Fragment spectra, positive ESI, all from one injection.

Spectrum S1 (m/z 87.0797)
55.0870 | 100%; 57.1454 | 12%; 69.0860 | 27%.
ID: Best ion formula, uncertain: C5H11O+. This scan alone may not settle the call. Much of the strong signal is not assigned to this ion. Observed at 13.6 min.

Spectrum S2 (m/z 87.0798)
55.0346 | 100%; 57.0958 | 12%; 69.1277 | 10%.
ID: Best ion formula, uncertain: C5H11O+. This scan alone may not settle the call. Much of the strong signal is not assigned to this ion. Observed at 13.2 min.

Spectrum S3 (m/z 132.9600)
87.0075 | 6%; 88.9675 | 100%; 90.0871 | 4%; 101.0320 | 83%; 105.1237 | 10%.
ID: Likely inorganic or metal-containing ion. This scan alone may not settle the call. Observed at 13.3 min.

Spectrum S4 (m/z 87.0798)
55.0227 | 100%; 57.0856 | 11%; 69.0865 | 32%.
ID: Best ion formula, uncertain: C5H11O+. This scan alone may not settle the call. Much of the strong signal is not assigned to this ion. Observed at 13.7 min.

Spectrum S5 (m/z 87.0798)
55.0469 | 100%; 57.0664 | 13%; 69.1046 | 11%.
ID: Best ion formula, uncertain: C5H11O+. This scan alone may not settle the call. Much of the strong signal is not assigned to this ion. Observed at 13.3 min.

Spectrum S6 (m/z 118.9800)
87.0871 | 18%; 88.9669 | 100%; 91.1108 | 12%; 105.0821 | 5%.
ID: Likely inorganic or metal-containing ion. This scan alone may not settle the call. Observed at 13.1 min.

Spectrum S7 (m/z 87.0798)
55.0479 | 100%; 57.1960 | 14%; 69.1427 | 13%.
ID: Composition C5H11O+; not identified further. This scan alone may not settle the call. Much of the strong signal is not assigned to this ion. Observed at 13.3 min.

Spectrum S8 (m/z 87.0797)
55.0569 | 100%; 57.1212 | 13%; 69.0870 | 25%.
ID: Best ion formula, uncertain: C5H11O+. This scan alone may not settle the call. Much of the strong signal is not assigned to this ion. Observed at 13.6 min.

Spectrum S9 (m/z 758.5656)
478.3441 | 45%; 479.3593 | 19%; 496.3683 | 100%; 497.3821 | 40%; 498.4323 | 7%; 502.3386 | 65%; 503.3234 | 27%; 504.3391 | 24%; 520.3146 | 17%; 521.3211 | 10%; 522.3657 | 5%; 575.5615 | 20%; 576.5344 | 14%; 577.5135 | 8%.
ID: A weak lead: PC 34:2, C42H80NO8P, [M+H]+. This scan alone may not settle the call. Observed at 13.5 min.
Annotated peaks: m/z 521.3211 C26H50O8P+; m/z 576.5344 C37H70NO3+

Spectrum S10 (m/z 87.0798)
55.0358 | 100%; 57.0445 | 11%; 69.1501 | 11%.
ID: Best ion formula, uncertain: C5H11O+. This scan alone may not settle the call. Much of the strong signal is not assigned to this ion. Observed at 13.2 min.

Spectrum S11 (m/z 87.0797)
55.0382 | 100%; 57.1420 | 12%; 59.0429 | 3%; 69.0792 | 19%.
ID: Composition C5H11O+; not identified further. This scan alone may not settle the call. Much of the strong signal is not assigned to this ion. Observed at 13.6 min.

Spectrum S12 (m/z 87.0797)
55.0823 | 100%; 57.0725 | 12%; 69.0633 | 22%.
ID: Composition C5H11O+; not identified further. This scan alone may not settle the call. Much of the strong signal is not assigned to this ion. Observed at 13.6 min.

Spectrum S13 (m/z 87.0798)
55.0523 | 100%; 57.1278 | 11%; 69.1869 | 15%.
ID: Best ion formula, uncertain: C5H11O+. This scan alone may not settle the call. Much of the strong signal is not assigned to this ion. Observed at 13.4 min.

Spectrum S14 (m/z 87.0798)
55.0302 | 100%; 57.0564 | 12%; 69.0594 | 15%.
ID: Best ion formula, uncertain: C5H11O+. This scan alone may not settle the call. Much of the strong signal is not assigned to this ion. Observed at 13.4 min.

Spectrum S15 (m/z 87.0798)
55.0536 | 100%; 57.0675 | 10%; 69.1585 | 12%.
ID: Ion C5H11O+, likely [M+H]+ of C5H10O; structure open. Likely class: Organooxygen compounds. This scan alone may not settle the call. Observed at 13.3 min.
Ranked candidates for C5H10O [M+H]+: Isovaleraldehyde, CC(C)CC=O, p=14%; 2-methylbutanal, CCC(C)C=O, p=7%; 2-methyl-3-buten-2-ol, C=CC(C)(C)O, p=5%; 2-penten-1-ol, CCC=CCO, p=3%; something else, p=71%
Annotated peaks: m/z 55.0536 C4H7+

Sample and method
Organism: Homo sapiens
MS platform: LTQ Orbitrap Velos (Thermo Scientific)
Material: maternal plasma
Data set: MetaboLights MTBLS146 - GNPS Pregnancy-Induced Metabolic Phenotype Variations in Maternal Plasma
